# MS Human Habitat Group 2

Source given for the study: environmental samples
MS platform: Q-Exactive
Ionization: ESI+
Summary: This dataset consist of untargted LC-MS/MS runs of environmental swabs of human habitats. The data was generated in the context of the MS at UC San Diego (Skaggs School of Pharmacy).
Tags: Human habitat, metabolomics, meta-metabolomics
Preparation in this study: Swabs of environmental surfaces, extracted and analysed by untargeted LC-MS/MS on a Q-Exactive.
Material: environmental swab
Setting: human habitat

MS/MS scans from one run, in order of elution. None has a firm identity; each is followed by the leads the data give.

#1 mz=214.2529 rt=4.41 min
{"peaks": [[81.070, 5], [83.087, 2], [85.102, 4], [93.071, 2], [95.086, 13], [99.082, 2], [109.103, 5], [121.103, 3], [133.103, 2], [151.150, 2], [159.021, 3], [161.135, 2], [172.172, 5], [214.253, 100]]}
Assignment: Tentative composition C14H32N+.

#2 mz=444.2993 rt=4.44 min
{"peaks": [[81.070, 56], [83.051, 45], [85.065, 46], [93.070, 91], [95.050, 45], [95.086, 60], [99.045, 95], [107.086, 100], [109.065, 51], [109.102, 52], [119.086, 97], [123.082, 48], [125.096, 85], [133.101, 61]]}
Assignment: By mass alone: 125.096 C8H13O+, 119.086 C9H11+, 109.102 C8H13+, 109.065 C7H9O+, 107.086 C8H11+, 99.045 C5H7O2+, 95.086 C7H11+, 95.050 C6H7O+, 93.070 C7H9+, 85.065 C5H9O+, 81.070 C6H9+. Formula: undetermined. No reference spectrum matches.

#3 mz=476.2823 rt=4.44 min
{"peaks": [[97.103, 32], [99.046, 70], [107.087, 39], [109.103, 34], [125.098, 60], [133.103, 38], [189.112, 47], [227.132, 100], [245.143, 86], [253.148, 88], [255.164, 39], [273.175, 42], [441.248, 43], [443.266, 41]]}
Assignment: Formula: undetermined. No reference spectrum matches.

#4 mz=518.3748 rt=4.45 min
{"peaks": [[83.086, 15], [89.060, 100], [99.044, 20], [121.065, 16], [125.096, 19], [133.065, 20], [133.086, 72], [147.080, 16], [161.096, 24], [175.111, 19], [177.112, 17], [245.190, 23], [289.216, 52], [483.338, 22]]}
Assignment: Precursor loses H2O + NH3 to 483.338. By mass alone: 125.096 C8H13O+, 121.065 C8H9O+, 99.044 C5H7O2+, 89.060 C4H9O2+, 83.086 C6H11+. Possible markers: 89.060 (polyethylene glycol unit). Formula: undetermined. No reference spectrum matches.

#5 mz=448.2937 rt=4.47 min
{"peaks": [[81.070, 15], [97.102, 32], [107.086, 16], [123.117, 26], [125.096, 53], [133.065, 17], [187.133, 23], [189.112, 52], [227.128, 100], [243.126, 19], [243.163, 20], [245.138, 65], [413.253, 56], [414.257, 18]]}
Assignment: By mass alone: 125.096 C8H13O+, 123.117 C9H15+, 107.086 C8H11+, 97.102 C7H13+, 81.070 C6H9+. Formula: undetermined. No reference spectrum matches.

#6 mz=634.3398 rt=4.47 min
{"peaks": [[97.102, 28, "C7H13+"], [107.086, 13, "C8H11+"], [125.096, 44, "C8H13O+"], [139.075, 27, "C8H11O2+"], [167.070, 23, "C9H11O3+"], [189.112, 44, "C9H17O4+"], [227.128, 100, "C12H19O4+"], [228.131, 12], [245.138, 26, "C12H21O5+"], [397.222, 18, "C21H33O7+"], [411.209, 20], [415.232, 36, "C21H35O8+"], [429.220, 13], [581.310, 15]]}
Assignment: Tentative composition C30H52NO13+.

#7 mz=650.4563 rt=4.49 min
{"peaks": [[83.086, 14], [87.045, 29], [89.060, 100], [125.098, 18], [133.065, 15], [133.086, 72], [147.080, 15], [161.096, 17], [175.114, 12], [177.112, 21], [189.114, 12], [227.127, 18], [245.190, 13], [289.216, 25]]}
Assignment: By mass alone: 89.060 C4H9O2+, 87.045 C4H7O2+, 83.086 C6H11+. Possible markers: 89.060 (polyethylene glycol unit). Formula: undetermined. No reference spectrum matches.

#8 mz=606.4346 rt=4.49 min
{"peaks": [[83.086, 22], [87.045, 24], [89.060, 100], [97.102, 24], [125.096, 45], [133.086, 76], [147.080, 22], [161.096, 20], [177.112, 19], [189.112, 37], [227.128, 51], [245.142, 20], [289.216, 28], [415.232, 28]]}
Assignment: By mass alone: 125.096 C8H13O+, 97.102 C7H13+, 89.060 C4H9O2+, 87.045 C4H7O2+, 83.086 C6H11+. Possible markers: 89.060 (polyethylene glycol unit). Candidate ion formulas, none certain: C35H60NO7+ 0.40. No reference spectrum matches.
